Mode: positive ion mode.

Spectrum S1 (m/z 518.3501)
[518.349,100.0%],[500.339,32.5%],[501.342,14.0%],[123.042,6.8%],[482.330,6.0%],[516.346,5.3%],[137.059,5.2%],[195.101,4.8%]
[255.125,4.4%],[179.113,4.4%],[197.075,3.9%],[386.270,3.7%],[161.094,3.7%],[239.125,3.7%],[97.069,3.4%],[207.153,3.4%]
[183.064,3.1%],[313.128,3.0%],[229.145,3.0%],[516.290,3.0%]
Ion formula probably C30H48NO6+. A better scan would help confirm this. It comes off at 5.1 min.

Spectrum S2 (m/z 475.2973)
[307.110,100.0%] C16H20O4P+,[251.047,98.1%] C12H12O4P+,[363.173,58.4%] C20H28O4P+,[364.176,25.7%],[308.112,15.6%],[252.051,14.1%],[197.081,5.5%],[419.236,5.3%] C24H36O4P+ loss of C4H8
[123.078,4.5%],[181.084,4.3%]
C28H44O4P+; most likely C28H43O4P as [M+H]+. No structure assigned. Confidence 0.88. It comes off at 8.0 min.
Chance of each structure for C28H43O4P [M+H]+: bis(2,4-ditert-butylphenyl) hydrogen phosphate, CC(C)(C)c1ccc(OP(=O)(O)Oc2ccc(C(C)(C)C)cc2C(C)(C)C)c(C(C)(C)C)c1 0.30 | bis(2,6-ditert-butylphenyl) hydrogen phosphate, CC(C)(C)c1cccc(C(C)(C)C)c1OP(=O)(O)Oc1c(C(C)(C)C)cccc1C(C)(C)C 0.07 | CC(C)(C)CC(C)(C)c1ccc(OP(=O)(O)Oc2ccc(C(C)(C)CC(C)(C)C)cc2)cc1 0.04 | bis(3,5-ditert-butylphenyl) hydrogen phosphate, CC(C)(C)c1cc(OP(=O)(O)Oc2cc(C(C)(C)C)cc(C(C)(C)C)c2)cc(C(C)(C)C)c1 0.03 | something else 0.56

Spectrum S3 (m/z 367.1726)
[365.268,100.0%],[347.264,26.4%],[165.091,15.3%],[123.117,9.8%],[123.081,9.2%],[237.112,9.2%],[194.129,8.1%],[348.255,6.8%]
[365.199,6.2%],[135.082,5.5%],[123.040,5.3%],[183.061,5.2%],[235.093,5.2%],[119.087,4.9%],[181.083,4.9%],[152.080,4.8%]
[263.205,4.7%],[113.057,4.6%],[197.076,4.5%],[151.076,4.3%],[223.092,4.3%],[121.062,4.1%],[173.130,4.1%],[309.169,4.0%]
Ion formula probably C17H28NaO7+. This spectrum alone may not be enough to confirm it. Much of the strong signal is not assigned to this ion. It comes off at 6.6 min.

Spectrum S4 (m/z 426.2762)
[301.193,100.0%] C18H25N2O2+,[426.274,42.3%] C25H36N3O3+ (precursor),[302.195,20.3%],[272.153,13.9%],[300.182,12.8%],[126.093,5.7%] C7H12NO+,[122.096,5.3%] C8H12N+,[303.171,5.2%] C17H23N2O3+
[303.202,4.8%],[285.162,4.6%] C17H21N2O2+
Ion formula probably C25H36N3O3+. Confidence 0.69. It comes off at 4.4 min.

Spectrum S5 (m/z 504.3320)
[504.331,100.0%] C27H47NNaO6+ (precursor),[386.269,11.3%],[404.282,9.5%],[275.125,5.3%] C14H20NaO4+,[137.057,4.5%],[123.042,4.1%],[197.079,4.0%],[255.119,3.0%]
[221.116,2.6%] C11H18NaO3+,[276.127,2.6%],[502.318,2.6%],[211.103,2.3%],[131.070,2.3%] C6H11O3+,[405.291,2.3%],[179.071,2.1%],[267.120,2.1%]
[387.273,2.1%],[239.127,2.0%] C11H20NaO4+,[125.061,1.9%] C7H9O2+,[368.268,1.8%],[111.045,1.7%] C6H7O2+,[309.120,1.7%]
Ion formula probably C27H47NNaO6+. A better scan would help confirm this. Confidence 0.74. It comes off at 4.8 min.

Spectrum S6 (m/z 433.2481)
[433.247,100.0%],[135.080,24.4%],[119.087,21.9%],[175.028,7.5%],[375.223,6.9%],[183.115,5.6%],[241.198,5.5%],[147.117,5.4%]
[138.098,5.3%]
Low-mass fragments fit 119.087 C9H11+. Formula candidates: C27H33N2O3+, score 0.13. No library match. It comes off at 5.8 min.

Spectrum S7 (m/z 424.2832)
[252.269,100.0%] C17H34N+,[270.280,34.3%] C17H36NO+,[253.273,32.2%],[424.282,12.5%] C20H43NO6P+ (precursor),[209.081,8.7%],[98.985,7.1%] H4O4P+,[237.111,7.0%],[155.013,6.8%]
[181.085,6.4%],[406.271,5.9%] C20H41NO5P+ loss of H2O,[123.040,5.6%],[271.280,5.3%],[97.066,4.7%] C6H9O+,[193.082,4.5%],[350.247,4.4%] C17H37NO4P+ loss of C3H6O2,[221.123,4.3%]
[295.154,4.1%],[95.087,4.0%] C7H11+
C20H43NO6P+; most likely C20H42NO6P as [M+H]+. No structure assigned. Confidence 0.86. It comes off at 6.2 min.

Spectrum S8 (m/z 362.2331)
[344.223,100.0%] C21H30NO3+ loss of H2O,[362.234,55.9%] C21H32NO4+ (precursor),[345.224,21.4%],[218.118,9.6%] C13H16NO2+,[316.229,7.3%] C20H30NO2+ loss of CH2O2,[272.201,6.4%] C18H26NO+ loss of C3H6O3,[230.154,5.1%] C15H20NO+,[97.064,4.6%] C6H9O+
[204.105,4.4%] C12H14NO2+,[244.210,4.1%]
Ion formula probably C21H32NO4+. Confidence 0.52. It comes off at 4.4 min.

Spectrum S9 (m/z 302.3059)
[302.305,100.0%] C18H40NO2+ (precursor),[284.296,20.8%] C18H38NO+ loss of H2O,[88.077,7.9%] C4H10NO+,[97.066,4.6%] C6H9O+,[285.296,4.5%],[106.089,4.1%]
C18H40NO2+; most likely C18H39NO2 as [M+H]+. No structure assigned. Confidence 0.88. It comes off at 5.9 min.

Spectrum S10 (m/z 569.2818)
[569.277,100.0%] C33H37N4O5+ (precursor),[566.247,25.6%],[567.258,19.5%],[123.042,16.3%],[181.085,12.4%],[479.244,10.8%],[221.116,10.1%] C8H17N2O5+,[311.149,9.9%]
[237.115,8.5%],[211.099,8.4%],[193.085,7.6%],[165.053,7.6%] C4H9N2O5+,[267.121,7.4%],[123.080,6.6%],[197.080,6.4%],[323.147,6.1%] C24H19O+
[295.152,6.0%] C23H19+,[139.076,5.5%] C8H11O2+,[541.272,5.4%],[113.060,5.3%] C6H9O2+,[279.167,5.2%] C10H23N4O5+,[478.235,5.0%] C27H32N3O5+ loss of C6H5N,[551.263,4.9%],[255.118,4.9%]
[137.060,4.8%],[329.164,4.8%] C17H21N4O3+,[151.075,4.2%] C9H11O2+,[523.279,4.2%]
Ion formula probably C33H37N4O5+. A better scan would help confirm this. Confidence 0.76. It comes off at 7.1 min.

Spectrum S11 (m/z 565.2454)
[565.245,100.0%] C33H33N4O5+ (precursor),[537.251,2.5%] C32H33N4O4+ loss of CO,[506.232,1.9%],[123.041,1.8%],[209.079,1.5%],[507.234,1.2%] C32H31N2O4+ loss of CH2N2O,[536.199,1.1%],[492.215,0.9%]
[493.269,0.9%],[522.248,0.9%],[563.283,0.9%],[265.105,0.9%] C21H13+,[538.256,0.9%],[521.250,0.8%],[494.233,0.8%] C32H32NO4+ loss of CHN3O,[137.059,0.8%]
[249.110,0.7%],[462.234,0.7%],[197.079,0.7%],[491.213,0.7%] C30H27N4O3+ loss of C3H6O2,[523.269,0.7%],[479.228,0.6%],[319.185,0.6%] C21H23N2O+,[505.217,0.6%] C32H29N2O4+ loss of CH4N2O
[323.150,0.6%] C18H19N4O2+,[341.142,0.5%],[289.215,0.5%],[177.092,0.5%] C11H13O2+
C33H33N4O5+; most likely C33H32N4O5 as [M+H]+. No structure assigned. A better scan would help confirm this. Confidence 0.70. It comes off at 6.9 min.
Chance of each structure for C33H32N4O5 [M+H]+: C=CC1=C(C)c2nc1cc1[nH]c(cc3nc(cc4[nH]c([o+]2)c(C=C)c4C)C(C)=C3CCC(=O)O)c(CCC(=O)[O-])c1C 0.11 | C=Cc1c(C)c2cc3nc(c4c5nc(cc6[nH]c(cc1[nH]2)c(C)c6CC)C(C)=C5C(=O)OC(=O)C4)C(CCC(=O)O)C3 0.09 | something else 0.80

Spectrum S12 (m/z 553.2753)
[553.280,100.0%] C30H42NaO8+ (precursor),[551.262,65.5%],[523.270,18.4%] C29H40NaO7+ loss of CH2O,[181.083,12.1%],[193.085,9.9%] C9H14NaO3+,[521.256,8.9%] C29H38NaO7+ loss of CH4O,[123.043,8.6%],[525.288,8.2%] C29H42NaO7+ loss of CO
[195.100,8.1%],[237.107,6.9%],[534.257,6.8%],[179.103,6.5%],[223.092,6.4%],[97.067,6.0%],[267.122,5.9%],[551.361,5.9%]
[197.075,5.8%],[277.143,5.8%],[283.116,5.1%],[123.082,5.1%] C8H11O+,[465.232,5.0%] C28H33O6+ loss of C2H9NaO2,[175.029,5.0%],[193.125,5.0%] C12H17O2+,[253.110,5.0%] C13H17O5+
[279.125,4.5%] C15H19O5+,[251.125,4.4%] C12H20NaO4+,[522.253,4.4%],[138.062,4.2%]
Ion formula probably C30H42NaO8+. A better scan would help confirm this. Confidence 0.73. It comes off at 6.8 min.

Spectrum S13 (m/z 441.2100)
[123.043,100.0%],[237.110,43.9%],[209.081,42.2%],[255.118,39.6%],[195.097,32.3%],[183.065,28.8%],[237.145,27.5%] C12H22NaO3+,[97.065,25.2%] C6H9O+
[165.048,25.2%],[181.082,23.5%],[137.058,22.2%],[439.205,22.2%],[177.091,20.9%],[163.071,20.6%],[179.104,20.0%] C9H16NaO2+,[311.143,18.7%]
[251.127,17.9%] C12H20NaO4+,[309.128,17.9%],[143.084,17.4%],[309.171,17.0%],[113.060,16.8%] C6H9O2+,[261.137,16.4%] C12H21O6+,[121.061,15.9%],[197.082,15.3%]
[109.103,14.8%] C8H13+,[439.275,14.8%],[235.091,14.4%],[135.115,14.2%]
C20H34NaO9+; most likely C20H34O9 as [M+Na]+. No structure assigned. A better scan would help confirm this. Confidence 0.81. It comes off at 7.5 min.

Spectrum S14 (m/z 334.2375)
[334.238,100.0%] C20H32NO3+ (precursor),[272.203,13.9%] C18H26NO+ loss of C2H6O2,[190.124,7.0%] C12H16NO+,[162.091,6.9%] C10H12NO+,[176.109,4.6%] C11H14NO+,[290.212,2.9%] C18H28NO2+ loss of C2H4O,[146.098,2.6%] C10H12N+,[273.205,2.2%]
[189.092,1.5%] C12H13O2+,[177.115,1.5%],[163.096,1.5%],[123.080,1.3%] C8H11O+,[244.208,1.1%] C17H26N+ loss of C3H6O3,[81.071,1.0%] C6H9+,[95.088,1.0%],[157.020,1.0%]
[191.129,0.9%],[150.090,0.9%]
C20H32NO3+; most likely C20H31NO3 as [M+H]+. No structure assigned. Confidence 0.84. It comes off at 4.3 min.

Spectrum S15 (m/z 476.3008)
[476.301,100.0%] C27H42NO6+ (precursor),[458.291,75.0%] C27H40NO5+ loss of H2O,[459.294,27.4%],[440.281,17.7%] C27H38NO4+ loss of 2 H2O,[441.283,6.1%],[460.295,5.7%],[123.040,5.0%],[137.058,4.8%]
[197.082,3.6%]
C27H42NO6+; most likely C27H41NO6 as [M+H]+. No structure assigned. Confidence 0.87. It comes off at 4.7 min.

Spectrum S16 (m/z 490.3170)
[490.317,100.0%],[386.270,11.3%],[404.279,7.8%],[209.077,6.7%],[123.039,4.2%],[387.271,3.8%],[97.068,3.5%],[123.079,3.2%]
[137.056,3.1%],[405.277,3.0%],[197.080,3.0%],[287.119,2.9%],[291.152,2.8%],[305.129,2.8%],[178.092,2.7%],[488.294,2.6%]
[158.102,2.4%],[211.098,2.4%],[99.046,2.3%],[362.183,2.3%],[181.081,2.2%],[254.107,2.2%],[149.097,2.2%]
Ion formula probably C28H44NO6+. A better scan would help confirm this. It comes off at 4.7 min.

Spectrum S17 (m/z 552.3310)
[552.332,100.0%] C33H46NO6+ (precursor),[534.326,32.5%] C33H44NO5+ loss of H2O,[535.321,9.9%],[237.110,6.2%],[195.104,5.0%],[549.366,4.4%],[123.043,4.3%],[267.116,3.6%] C21H15+
[179.068,3.5%],[516.318,3.0%] C33H42NO4+ loss of 2 H2O,[181.084,3.0%],[184.140,2.9%],[223.096,2.9%] C12H15O4+,[536.339,2.9%],[177.090,2.8%],[123.082,2.8%] C8H11O+
[323.153,2.8%],[253.102,2.7%] C20H13+,[269.118,2.7%] C17H17O3+,[131.050,2.6%] C9H7O+,[97.066,2.6%] C6H9O+,[125.020,2.6%],[305.156,2.5%] C21H21O2+,[363.181,2.5%] C20H27O6+
[475.197,2.4%],[235.093,2.4%],[291.164,2.4%],[550.367,2.4%]
Ion formula probably C33H46NO6+. A better scan would help confirm this. Confidence 0.80. It comes off at 5.2 min.

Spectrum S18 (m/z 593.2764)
[593.277,100.0%] C32H42NaO9+ (precursor),[533.259,18.5%] C32H37O7+ loss of H5NaO2,[534.261,7.9%],[535.273,3.6%],[460.223,3.3%],[197.078,3.2%],[462.236,3.2%],[181.085,3.0%]
[505.227,3.0%],[237.111,2.6%],[123.042,2.5%],[195.099,2.4%],[137.058,2.1%],[295.156,2.0%] C16H23O5+,[255.118,1.8%],[282.284,1.8%]
[179.068,1.7%],[296.293,1.7%],[565.288,1.7%],[459.220,1.7%],[591.292,1.7%],[461.233,1.6%] C27H34NaO5+,[267.123,1.5%],[329.159,1.5%]
[209.081,1.5%],[123.081,1.5%] C8H11O+,[193.082,1.5%],[297.296,1.5%]
Ion formula probably C32H42NaO9+. A better scan would help confirm this. Confidence 0.74. It comes off at 8.1 min.

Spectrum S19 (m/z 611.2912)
[611.285,100.0%] C35H39N4O6+ (precursor),[609.269,39.9%],[123.041,21.8%],[551.263,19.2%],[550.257,17.5%],[181.084,13.7%],[593.276,13.6%] C35H37N4O5+ loss of H2O,[209.080,12.7%]
[561.248,11.4%],[293.138,10.6%],[533.259,10.2%] C33H33N4O3+ loss of C2H6O3,[307.151,10.1%] C24H19+,[251.127,9.6%],[195.098,9.2%],[594.285,9.1%],[277.142,8.6%] C11H21N2O6+
[552.278,8.0%],[121.063,7.6%],[197.080,7.2%],[137.058,7.1%],[193.083,6.6%] C6H13N2O5+,[579.245,6.3%],[313.162,6.3%] C23H21O+,[549.251,6.3%] C33H33N4O4+ loss of C2H6O2
[179.106,6.0%],[179.066,5.9%],[295.115,5.9%] C22H15O+,[295.152,5.9%] C23H19+
Ion formula probably C35H39N4O6+. Likely class: Tetrapyrroles and derivatives. A better scan would help confirm this. Confidence 0.88. It comes off at 7.8 min.
Chance of each structure for C35H38N4O6 [M+H]+: CCc1c2[nH]c(c1C)C=C1NC(=C3c4[nH]c(c(C)c4C(=O)C3C(=O)OC)C=c3[nH]c(c(C=O)c3CC)=C2)C(CCC(=O)O)C1C 0.16 | something else 0.84

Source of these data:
Organism: Ceratotherium simum simum
Acquired on: maXis
Preparation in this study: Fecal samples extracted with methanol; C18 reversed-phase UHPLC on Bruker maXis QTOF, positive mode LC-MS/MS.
Extract: methanol
Material: feces
Method: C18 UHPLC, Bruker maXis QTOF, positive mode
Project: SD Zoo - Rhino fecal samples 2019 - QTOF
Tags: rhino, transition, fecal metabolome
Accession: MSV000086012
